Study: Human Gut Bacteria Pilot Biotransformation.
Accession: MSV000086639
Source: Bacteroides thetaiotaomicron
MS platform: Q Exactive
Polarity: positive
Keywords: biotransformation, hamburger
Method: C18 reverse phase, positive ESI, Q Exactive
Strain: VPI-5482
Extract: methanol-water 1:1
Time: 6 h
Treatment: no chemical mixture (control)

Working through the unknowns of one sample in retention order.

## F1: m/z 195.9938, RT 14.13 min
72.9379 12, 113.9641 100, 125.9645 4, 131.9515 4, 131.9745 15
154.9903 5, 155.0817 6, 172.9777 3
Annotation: Reads as inorganic or metal-containing ion.

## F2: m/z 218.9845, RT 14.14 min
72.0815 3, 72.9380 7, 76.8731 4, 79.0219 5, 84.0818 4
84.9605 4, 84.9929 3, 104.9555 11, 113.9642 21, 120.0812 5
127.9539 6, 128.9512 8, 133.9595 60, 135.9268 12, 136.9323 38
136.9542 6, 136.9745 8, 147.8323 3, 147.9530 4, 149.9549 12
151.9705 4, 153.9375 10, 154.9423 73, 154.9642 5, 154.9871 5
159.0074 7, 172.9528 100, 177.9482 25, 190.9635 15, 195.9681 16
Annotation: Reads as inorganic or metal-containing ion.

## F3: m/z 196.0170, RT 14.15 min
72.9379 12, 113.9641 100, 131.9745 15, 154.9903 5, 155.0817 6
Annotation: Reads as inorganic or metal-containing ion.
